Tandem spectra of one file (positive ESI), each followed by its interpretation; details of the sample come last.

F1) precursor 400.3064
88.1130 100
271.1540 23 C14H23O5+
383.2817 19 C22H39O5+ (loss of NH3)
400.3004 18
88.0780 7
339.9677 7
299.1788 5
338.9621 5
180.9690 5
199.0696 4
74.0979 4
257.9714 4
102.1284 3
100.1143 3
What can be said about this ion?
Best ion formula, uncertain: C22H42NO5+. Estimated probability 0.79. Eluted at 2.3 min.

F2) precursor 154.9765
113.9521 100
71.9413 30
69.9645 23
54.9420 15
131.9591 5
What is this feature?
Likely inorganic or metal-containing ion. Estimated probability 0.80. Eluted at 2.5 min.

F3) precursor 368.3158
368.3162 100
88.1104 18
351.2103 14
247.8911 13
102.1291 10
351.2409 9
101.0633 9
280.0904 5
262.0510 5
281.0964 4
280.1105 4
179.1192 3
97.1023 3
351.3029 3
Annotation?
Low-mass fragments fit 102.1291 C6H16N+, 97.1023 C7H13+. No formula scored well. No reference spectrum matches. Eluted at 3.6 min.

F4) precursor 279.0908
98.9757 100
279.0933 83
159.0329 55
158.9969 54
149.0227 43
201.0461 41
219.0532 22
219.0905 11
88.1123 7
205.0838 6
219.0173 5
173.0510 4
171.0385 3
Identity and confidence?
Likely metal adduct ion. Estimated probability 0.56. Eluted at 6.6 min.

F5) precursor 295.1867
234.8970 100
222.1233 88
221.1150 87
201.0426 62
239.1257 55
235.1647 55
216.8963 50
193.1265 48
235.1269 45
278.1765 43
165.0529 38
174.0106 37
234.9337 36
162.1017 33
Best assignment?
Precursor loses C4H8 to 239.1257, C2H4O2 to 235.1647. No formula scored well. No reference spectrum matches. Eluted at 6.7 min.

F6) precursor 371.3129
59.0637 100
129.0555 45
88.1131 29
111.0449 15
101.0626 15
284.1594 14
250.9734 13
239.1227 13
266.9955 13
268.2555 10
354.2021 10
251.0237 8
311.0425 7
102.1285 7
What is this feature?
Low-mass fragments fit 129.0555 C6H9O3+, 111.0449 C6H7O2+, 102.1285 C6H16N+, 88.1131 C5H14N+. No formula scored well. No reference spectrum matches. Eluted at 6.7 min.

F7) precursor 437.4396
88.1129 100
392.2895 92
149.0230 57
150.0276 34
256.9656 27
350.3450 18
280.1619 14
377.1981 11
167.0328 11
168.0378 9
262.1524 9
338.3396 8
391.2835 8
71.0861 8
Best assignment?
Low-mass fragments fit 88.1129 C5H14N+, 71.0861 C5H11+. No formula scored well. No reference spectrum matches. Eluted at 6.7 min.

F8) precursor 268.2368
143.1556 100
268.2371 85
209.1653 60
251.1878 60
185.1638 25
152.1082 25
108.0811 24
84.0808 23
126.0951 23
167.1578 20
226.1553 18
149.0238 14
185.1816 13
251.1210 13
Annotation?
Low-mass fragments fit 143.1556 C8H19N2+, 108.0811 C7H10N+, 84.0808 C5H10N+. Often a marker: 84.0808 (lysine or pipecolate immonium); isomers are possible. No formula scored well. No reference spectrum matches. Eluted at 6.8 min.

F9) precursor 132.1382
132.1386 100 C7H18NO+ (precursor)
86.0977 84 C5H12N+ (loss of C2H6O)
58.0676 11
114.1289 6 C7H16N+ (loss of H2O)
90.0922 5 C4H12NO+ (loss of C3H6)
100.1129 4 C6H14N+ (loss of CH4O)
115.1352 3
72.0821 3
Best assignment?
Ion C7H18NO+, likely [M+H]+ of C7H17NO; structure open. Class: Organonitrogen compounds. Estimated probability 0.79. Eluted at 6.8 min.
Candidates for C7H17NO [M+H]+, with the chance of each: N-methyl-N-propylpropan-1-amine oxide, CCC[N+](C)([O-])CCC (in silico): 13%; something else: 87%

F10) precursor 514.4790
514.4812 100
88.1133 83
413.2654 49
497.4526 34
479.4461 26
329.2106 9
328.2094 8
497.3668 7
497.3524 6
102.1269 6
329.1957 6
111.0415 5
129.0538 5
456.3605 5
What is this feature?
Precursor loses NH3 to 497.4526. Low-mass fragments fit 102.1269 C6H16N+, 88.1133 C5H14N+. No formula scored well. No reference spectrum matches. Eluted at 6.9 min.

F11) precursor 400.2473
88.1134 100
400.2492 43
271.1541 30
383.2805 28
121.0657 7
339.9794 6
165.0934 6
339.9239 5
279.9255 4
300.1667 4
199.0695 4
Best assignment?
Low-mass fragments fit 121.0657 C8H9O+, 88.1134 C5H14N+. Formula candidates: C17H39NO7P+ 0.18. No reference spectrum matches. Eluted at 7.0 min.

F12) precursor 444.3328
444.3313 100 C24H46NO6+ (precursor)
427.3065 94 C24H43O6+ (loss of NH3)
315.1841 79
185.1171 74 C10H17O3+
427.3801 63
315.2563 13 C21H33NO+•
217.9735 13
209.1217 13 C15H15N+•
165.0982 12
121.1039 11
203.1273 9 C10H19O4+
221.1345 9 C17H17+
89.0575 8
427.3295 5
Annotation?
Best ion formula, uncertain: C24H46NO6+. The call may need more than this one scan. Estimated probability 0.52. Eluted at 7.0 min.
Candidates for C24H42O6 [M+NH4]+, with the chance of each: CC(C)(C)CC(C)(C)c1ccc(OCCOCCOCCOCCOCCO)cc1: 21%; something else: 79%

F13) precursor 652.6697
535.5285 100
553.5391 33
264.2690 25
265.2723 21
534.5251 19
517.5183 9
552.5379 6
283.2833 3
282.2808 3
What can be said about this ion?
Likely inorganic or metal-containing ion. Estimated probability 0.80. Eluted at 7.1 min.

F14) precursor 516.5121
264.2679 100 C18H34N+
516.5146 81 C35H66NO+ (precursor)
What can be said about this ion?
A weak lead: Cer 35:1;O2, C35H69NO3, [M+H-2H2O]+. Estimated probability 0.66. Eluted at 7.1 min.

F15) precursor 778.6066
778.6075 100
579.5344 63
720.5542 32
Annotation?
Best ion formula, uncertain: C44H86NNaO6P+. Another ion of the same compound would help confirm this. Eluted at 7.3 min.

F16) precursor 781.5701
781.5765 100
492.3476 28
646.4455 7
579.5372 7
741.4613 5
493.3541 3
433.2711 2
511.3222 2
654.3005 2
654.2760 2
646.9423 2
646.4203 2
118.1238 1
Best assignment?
Best ion formula, uncertain: C43H83NaO8P+. Another ion of the same compound would help confirm this. Eluted at 7.5 min.

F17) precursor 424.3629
424.3639 100 C22H50NO6+ (precursor)
239.1482 94 C10H23O6+
407.3418 24
133.0866 16
407.3190 16
89.0616 11
177.1129 9
88.1139 7
325.3341 7
149.0286 7
167.0349 6
323.2379 4
319.8718 4
407.3032 4
What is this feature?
Best ion formula, uncertain: C22H50NO6+. The call may need more than this one scan. Estimated probability 0.63. Eluted at 7.6 min.
Candidates for C22H46O6 [M+NH4]+, with the chance of each: Laureth-5, CCCCCCCCCCCCOCCOCCOCCOCCOCCO: 39%; something else: 61%

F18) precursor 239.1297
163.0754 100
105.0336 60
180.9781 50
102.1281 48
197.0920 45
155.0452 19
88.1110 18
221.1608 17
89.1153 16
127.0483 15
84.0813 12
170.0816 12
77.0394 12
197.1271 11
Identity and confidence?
Low-mass fragments fit 84.0813 C5H10N+, 77.0394 C6H5+. No formula scored well. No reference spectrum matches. Eluted at 10.7 min.

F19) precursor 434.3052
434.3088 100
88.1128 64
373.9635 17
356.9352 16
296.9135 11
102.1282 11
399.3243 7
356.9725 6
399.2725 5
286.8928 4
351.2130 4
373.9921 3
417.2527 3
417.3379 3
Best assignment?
Low-mass fragments fit 102.1282 C6H16N+, 88.1128 C5H14N+. No formula scored well. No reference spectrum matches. Eluted at 10.8 min.

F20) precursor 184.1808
184.1809 100 C10H22N3+ (precursor)
101.1078 51 C5H13N2+ (loss of C5H9N)
84.0828 15
125.1072 11 C7H13N2+ (loss of C3H9N)
82.9980 8
59.0631 7
124.0243 7
165.9660 6
142.1034 5
101.0091 5
101.9522 5
124.0729 5
143.0527 3
96.0833 3
What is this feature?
Best ion formula, uncertain: C10H22N3+. Another ion of the same compound would help confirm this. Estimated probability 0.85. Eluted at 11.3 min.

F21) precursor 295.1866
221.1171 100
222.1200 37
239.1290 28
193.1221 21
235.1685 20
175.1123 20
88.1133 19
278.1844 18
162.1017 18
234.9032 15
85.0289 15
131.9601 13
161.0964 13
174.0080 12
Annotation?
Low-mass fragments fit 88.1133 C5H14N+, 85.0289 C4H5O2+. No formula scored well. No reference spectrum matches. Eluted at 11.5 min.

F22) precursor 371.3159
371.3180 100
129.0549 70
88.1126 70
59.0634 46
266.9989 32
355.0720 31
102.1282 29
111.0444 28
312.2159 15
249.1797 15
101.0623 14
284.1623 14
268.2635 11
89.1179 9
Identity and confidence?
Low-mass fragments fit 102.1282 C6H16N+, 88.1126 C5H14N+. No formula scored well. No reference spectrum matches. Eluted at 11.7 min.

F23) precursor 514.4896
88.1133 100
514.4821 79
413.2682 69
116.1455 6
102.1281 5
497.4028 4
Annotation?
Low-mass fragments fit 102.1281 C6H16N+, 88.1133 C5H14N+. No formula scored well. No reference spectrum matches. Eluted at 11.8 min.

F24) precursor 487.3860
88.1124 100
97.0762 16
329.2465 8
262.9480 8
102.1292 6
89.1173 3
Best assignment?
Low-mass fragments fit 102.1292 C6H16N+, 97.0762 C5H9N2+, 88.1124 C5H14N+. Formula candidates: C30H51N2O3+ 0.09. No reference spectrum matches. Eluted at 13.0 min.

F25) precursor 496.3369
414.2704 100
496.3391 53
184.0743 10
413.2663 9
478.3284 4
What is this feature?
The ion is C24H51NO7P+. Eluted at 13.6 min.

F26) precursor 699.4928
699.4927 100 C37H73NaO8P+ (precursor)
601.5185 29 C37H70NaO4+ (loss of H3PO4)
579.5353 21 C35H72NaO4+
309.1323 1
Annotation?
A weak lead: PA 34:0, C37H73O8P, [M+Na]+. Estimated probability 0.70. Eluted at 13.9 min.

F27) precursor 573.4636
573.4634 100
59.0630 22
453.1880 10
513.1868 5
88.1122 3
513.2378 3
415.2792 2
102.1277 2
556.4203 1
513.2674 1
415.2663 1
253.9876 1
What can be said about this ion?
Low-mass fragments fit 102.1277 C6H16N+, 88.1122 C5H14N+. No formula scored well. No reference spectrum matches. Eluted at 14.7 min.

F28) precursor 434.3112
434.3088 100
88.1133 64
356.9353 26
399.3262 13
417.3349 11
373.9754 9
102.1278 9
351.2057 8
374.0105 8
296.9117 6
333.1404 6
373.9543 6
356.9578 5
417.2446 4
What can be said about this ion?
Low-mass fragments fit 102.1278 C6H16N+, 88.1133 C5H14N+. No formula scored well. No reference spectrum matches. Eluted at 15.0 min.

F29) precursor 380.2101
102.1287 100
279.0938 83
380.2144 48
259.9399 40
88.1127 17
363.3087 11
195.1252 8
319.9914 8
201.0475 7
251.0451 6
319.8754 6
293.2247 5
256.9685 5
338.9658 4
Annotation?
Low-mass fragments fit 102.1287 C6H16N+, 88.1127 C5H14N+. No formula scored well. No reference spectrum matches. Eluted at 15.5 min.

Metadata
Material: lipid standards
Run type: standard
Study: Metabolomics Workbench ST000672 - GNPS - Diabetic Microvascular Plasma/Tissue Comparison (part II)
